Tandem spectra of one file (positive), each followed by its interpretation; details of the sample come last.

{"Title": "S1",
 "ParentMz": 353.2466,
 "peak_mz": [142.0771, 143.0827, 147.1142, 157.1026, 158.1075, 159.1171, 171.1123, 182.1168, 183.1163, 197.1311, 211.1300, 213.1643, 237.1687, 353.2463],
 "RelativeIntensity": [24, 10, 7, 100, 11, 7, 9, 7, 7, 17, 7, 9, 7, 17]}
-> Ion formula probably C24H33O2+. Observed at 3.6 min.
Annotated peaks: 353.2463: C24H33O2+ precursor | 213.1643: C16H21+ | 159.1171: C12H15+ | 157.1026: C12H13+

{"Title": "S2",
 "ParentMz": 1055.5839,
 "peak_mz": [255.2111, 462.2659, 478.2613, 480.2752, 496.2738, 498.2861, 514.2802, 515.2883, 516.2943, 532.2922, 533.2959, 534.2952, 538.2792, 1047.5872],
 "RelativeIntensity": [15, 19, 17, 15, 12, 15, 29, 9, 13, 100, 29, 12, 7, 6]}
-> Ion formula probably C52H90N2NaO14S2+. The selected precursor is its M+2 isotope peak. Observed at 3.7 min.

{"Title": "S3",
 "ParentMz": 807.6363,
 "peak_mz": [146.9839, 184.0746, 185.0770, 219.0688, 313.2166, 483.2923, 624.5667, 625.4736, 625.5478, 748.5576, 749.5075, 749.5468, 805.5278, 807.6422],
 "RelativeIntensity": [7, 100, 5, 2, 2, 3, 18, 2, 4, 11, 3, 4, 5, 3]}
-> Ion formula probably C45H89N2NaO6P+. Observed at 7.5 min.

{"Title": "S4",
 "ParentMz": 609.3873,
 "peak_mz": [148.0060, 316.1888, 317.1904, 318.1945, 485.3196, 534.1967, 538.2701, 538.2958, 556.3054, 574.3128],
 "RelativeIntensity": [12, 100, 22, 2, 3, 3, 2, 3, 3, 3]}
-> Likely Embutramide, CCC(CC)(CNC(=O)CCCO)c1cccc(OC)c1 (C17H27NO3, [2M+Na]+). Class: Benzene and substituted derivatives. Another ion of the same compound would help confirm this. Observed at 4.5 min.
Annotated peaks: 316.1888: C17H27NNaO3+

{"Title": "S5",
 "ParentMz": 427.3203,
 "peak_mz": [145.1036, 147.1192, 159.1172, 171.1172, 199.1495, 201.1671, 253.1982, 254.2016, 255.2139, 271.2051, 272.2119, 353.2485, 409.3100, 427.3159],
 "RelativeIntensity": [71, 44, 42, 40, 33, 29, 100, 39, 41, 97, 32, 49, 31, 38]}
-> Low-mass fragments fit 159.1172 C12H15+. Observed at 4.5 min.

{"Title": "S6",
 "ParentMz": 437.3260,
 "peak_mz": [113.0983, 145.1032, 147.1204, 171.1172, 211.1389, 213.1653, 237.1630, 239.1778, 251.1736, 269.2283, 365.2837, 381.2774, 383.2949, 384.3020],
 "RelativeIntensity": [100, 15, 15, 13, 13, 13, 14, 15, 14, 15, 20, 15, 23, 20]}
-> Low-mass fragments fit 145.1032 C11H13+. Observed at 5.1 min.

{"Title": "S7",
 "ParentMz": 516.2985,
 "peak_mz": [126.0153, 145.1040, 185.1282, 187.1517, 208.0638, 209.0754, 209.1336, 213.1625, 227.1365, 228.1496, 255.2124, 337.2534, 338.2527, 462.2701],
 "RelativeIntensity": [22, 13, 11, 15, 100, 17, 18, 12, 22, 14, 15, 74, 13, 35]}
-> Likely formula C26H45NO7S ([M+H]+, ion C26H46NO7S+). Class: Steroids and steroid derivatives. Observed at 6.4 min.
Annotated peaks: 462.2701: C26H40NO4S+ | 338.2527: C20H36NOS+ | 337.2534: C24H33O+ | 255.2124: C19H27+ | 209.1336: C16H17+ | 208.0638: C7H14NO4S+ | 187.1517: C11H23S+ | 126.0153: C6H6OS+•
Structure candidates for C26H45NO7S [M+H]+, most likely first: 20% CC(CCC(=O)NCCS(=O)(=O)O)C1C(O)CC2C3C(O)CC4CC(O)CCC4(C)C3CCC21C | 8% CC(CCC(=O)NCCS(=O)(=O)O)C1CCC2C3(O)CCC4CC(O)CCC4(C)C3CC(O)C12C | 3% CC(CCC(=O)NCCS(=O)(=O)O)C1CCC2C3C(O)CC4CC(O)CCC4(C)C3(O)CCC12C | 69% none of these

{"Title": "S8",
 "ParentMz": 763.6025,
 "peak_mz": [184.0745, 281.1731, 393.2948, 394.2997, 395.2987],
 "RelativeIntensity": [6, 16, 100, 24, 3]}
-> Ion formula probably C44H84NaO8+. Another ion of the same compound would help confirm this. Observed at 8.2 min.

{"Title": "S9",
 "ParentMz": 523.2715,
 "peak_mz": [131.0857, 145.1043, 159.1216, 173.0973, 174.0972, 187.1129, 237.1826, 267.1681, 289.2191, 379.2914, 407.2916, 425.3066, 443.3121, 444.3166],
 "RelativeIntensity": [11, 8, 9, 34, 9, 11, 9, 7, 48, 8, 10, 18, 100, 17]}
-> Low-mass fragments fit 131.0857 C10H11+. Observed at 5.5 min.

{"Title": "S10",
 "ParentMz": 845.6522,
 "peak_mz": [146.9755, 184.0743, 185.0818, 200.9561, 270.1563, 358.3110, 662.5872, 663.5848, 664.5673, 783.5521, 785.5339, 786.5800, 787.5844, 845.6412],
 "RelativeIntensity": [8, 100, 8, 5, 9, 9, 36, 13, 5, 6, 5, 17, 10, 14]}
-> Ion formula probably C48H91N2NaO6P+. Observed at 8.0 min.
Annotated peaks: 786.5800: C45H82NNaO6P+ | 200.9561: C4H3NaO6P+

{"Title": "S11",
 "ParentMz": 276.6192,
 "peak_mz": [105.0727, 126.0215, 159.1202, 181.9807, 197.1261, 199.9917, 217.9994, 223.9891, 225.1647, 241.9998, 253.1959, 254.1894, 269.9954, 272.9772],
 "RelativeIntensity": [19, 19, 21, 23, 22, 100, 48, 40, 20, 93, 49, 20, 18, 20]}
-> Unassigned. Observed at 3.6 min.

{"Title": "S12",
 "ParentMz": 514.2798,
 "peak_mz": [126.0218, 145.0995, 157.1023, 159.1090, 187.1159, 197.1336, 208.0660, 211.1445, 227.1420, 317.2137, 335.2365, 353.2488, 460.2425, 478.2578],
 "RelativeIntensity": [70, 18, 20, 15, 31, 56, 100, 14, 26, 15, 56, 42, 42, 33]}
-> Likely formula C26H43NO7S ([M+H]+, ion C26H44NO7S+). Class: Steroids and steroid derivatives. Observed at 2.8 min.
Annotated peaks: 460.2425: C22H38NO7S+ | 353.2488: C24H33O2+ | 317.2137: C20H29O3+ | 208.0660: C7H14NO4S+ | 197.1336: C15H17+ | 187.1159: C10H19OS+ | 157.1023: C12H13+ | 126.0218: C2H8NO3S+
Structure candidates for C26H43NO7S [M+H]+, most likely first: 23% 7-oxo-taurodeoxycholate, CC(CCC(=O)NCCS(=O)(=O)O)C1CCC2C3C(=O)CC4CC(O)CCC4(C)C3CC(O)C12C | 77% none of these

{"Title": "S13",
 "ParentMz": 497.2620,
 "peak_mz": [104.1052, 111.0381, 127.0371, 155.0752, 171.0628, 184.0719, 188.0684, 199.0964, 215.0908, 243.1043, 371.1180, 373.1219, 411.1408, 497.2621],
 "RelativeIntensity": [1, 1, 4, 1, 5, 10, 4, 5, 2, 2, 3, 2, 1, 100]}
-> Not annotated. Observed at 6.7 min.

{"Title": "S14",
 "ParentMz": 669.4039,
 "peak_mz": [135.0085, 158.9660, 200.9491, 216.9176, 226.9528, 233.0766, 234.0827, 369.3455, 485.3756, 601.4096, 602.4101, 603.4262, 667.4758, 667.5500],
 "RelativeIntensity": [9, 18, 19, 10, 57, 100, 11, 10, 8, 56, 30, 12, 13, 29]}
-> No confident match or formula. Observed at 10.0 min.

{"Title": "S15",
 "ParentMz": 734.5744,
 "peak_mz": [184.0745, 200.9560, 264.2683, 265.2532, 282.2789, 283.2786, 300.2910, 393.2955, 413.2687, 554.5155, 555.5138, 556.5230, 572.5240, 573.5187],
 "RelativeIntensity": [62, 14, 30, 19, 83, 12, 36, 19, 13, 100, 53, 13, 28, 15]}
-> Mass differences fit C6H10O5 to 572.5240, C6H12O6 to 554.5155. Observed at 8.2 min.

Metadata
Source given for the study: animalia
Instrument: maXis
Preparation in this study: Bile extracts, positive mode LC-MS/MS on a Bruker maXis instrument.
Run details: method: positive mode LC-MS/MS, maXis; material: bile
Title: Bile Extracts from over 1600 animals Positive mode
